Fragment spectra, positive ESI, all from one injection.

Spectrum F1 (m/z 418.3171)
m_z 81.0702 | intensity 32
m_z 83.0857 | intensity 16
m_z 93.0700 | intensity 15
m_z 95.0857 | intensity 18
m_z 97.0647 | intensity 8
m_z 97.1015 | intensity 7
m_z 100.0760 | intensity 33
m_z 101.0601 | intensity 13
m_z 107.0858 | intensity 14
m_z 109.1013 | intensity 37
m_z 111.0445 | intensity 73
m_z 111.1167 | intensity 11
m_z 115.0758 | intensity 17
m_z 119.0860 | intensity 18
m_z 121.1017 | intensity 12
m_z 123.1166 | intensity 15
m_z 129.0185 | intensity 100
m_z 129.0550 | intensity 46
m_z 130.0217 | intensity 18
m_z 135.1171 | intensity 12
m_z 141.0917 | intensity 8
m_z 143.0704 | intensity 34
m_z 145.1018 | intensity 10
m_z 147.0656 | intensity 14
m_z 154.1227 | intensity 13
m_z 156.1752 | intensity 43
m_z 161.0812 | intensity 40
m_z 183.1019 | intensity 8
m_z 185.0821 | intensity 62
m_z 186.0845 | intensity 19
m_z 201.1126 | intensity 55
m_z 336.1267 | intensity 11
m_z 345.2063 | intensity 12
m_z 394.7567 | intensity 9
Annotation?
Small ions: 161.0812 C7H13O4+, 156.1752 C10H22N+, 154.1227 C9H16NO+, 147.0656 C6H11O4+, 145.1018 C11H13+, 143.0704 C7H11O3+, 141.0917 C8H13O2+, 135.1171 C10H15+, 129.0550 C6H9O3+, 129.0185 C5H5O4+, 123.1166 C9H15+, 121.1017 C9H13+, 119.0860 C9H11+, 115.0758 C6H11O2+, 111.1167 C8H15+, 111.0445 C6H7O2+, 109.1013 C8H13+, 107.0858 C8H11+, 101.0601 C5H9O2+, 100.0760 C5H10NO+, 97.1015 C7H13+, 97.0647 C6H9O+, 95.0857 C7H11+, 93.0700 C7H9+, 83.0857 C6H11+, 81.0702 C6H9+. RT 11.1 min.

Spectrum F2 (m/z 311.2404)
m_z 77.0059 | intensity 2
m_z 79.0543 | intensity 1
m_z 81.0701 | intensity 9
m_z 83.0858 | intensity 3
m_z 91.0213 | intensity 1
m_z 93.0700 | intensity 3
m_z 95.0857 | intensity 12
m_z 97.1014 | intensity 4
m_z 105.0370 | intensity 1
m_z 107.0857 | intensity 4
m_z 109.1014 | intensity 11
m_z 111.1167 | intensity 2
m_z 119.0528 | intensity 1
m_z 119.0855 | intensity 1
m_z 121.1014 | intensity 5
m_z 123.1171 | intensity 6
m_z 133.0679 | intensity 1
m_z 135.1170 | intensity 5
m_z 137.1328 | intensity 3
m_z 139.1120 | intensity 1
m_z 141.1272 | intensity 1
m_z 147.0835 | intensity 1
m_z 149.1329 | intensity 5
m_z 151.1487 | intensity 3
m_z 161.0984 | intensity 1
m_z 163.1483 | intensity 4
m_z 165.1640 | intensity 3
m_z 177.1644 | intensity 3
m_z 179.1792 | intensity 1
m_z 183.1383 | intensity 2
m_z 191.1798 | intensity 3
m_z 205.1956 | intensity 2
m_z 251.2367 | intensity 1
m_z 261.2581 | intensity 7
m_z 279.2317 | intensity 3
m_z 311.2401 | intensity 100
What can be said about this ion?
Small ions: 165.1640 C12H21+, 163.1483 C12H19+, 151.1487 C11H19+, 149.1329 C11H17+, 139.1120 C9H15O+, 137.1328 C10H17+, 135.1170 C10H15+, 123.1171 C9H15+, 121.1014 C9H13+, 111.1167 C8H15+, 109.1014 C8H13+, 107.0857 C8H11+, 97.1014 C7H13+, 95.0857 C7H11+, 93.0700 C7H9+, 83.0858 C6H11+, 81.0701 C6H9+, 79.0543 C6H7+. RT 11.1 min.

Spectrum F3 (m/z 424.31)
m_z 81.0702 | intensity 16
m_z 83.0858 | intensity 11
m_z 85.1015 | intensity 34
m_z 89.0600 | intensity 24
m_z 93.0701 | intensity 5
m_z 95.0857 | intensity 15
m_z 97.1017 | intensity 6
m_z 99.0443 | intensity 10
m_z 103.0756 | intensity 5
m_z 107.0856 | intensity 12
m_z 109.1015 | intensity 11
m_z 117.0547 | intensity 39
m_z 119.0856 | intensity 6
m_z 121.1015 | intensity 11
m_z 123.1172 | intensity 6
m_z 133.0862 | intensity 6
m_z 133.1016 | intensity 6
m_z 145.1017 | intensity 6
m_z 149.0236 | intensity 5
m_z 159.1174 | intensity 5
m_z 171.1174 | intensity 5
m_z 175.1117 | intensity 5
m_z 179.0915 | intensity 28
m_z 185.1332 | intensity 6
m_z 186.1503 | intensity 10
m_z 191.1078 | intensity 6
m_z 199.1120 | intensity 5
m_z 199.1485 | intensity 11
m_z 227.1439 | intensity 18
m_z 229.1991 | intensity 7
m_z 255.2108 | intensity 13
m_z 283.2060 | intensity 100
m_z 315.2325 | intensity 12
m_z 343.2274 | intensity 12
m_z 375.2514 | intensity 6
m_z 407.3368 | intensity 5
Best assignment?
Small ions: 171.1174 C13H15+, 145.1017 C11H13+, 133.1016 C10H13+, 133.0862 C6H13O3+, 123.1172 C9H15+, 121.1015 C9H13+, 119.0856 C9H11+, 117.0547 C5H9O3+, 109.1015 C8H13+, 107.0856 C8H11+, 103.0756 C5H11O2+, 99.0443 C5H7O2+, 97.1017 C7H13+, 95.0857 C7H11+, 89.0600 C4H9O2+, 85.1015 C6H13+, 83.0858 C6H11+, 81.0702 C6H9+. Commonly read as 89.0600 (polyethylene glycol unit), though other structures fit. RT 11.1 min.

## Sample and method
Source given for the study: environmental samples
Acquired on: Q Exactive
Material: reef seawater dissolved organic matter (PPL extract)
Setting: coral reef, Moorea
Extract: solid-phase extraction (PPL)
Dataset: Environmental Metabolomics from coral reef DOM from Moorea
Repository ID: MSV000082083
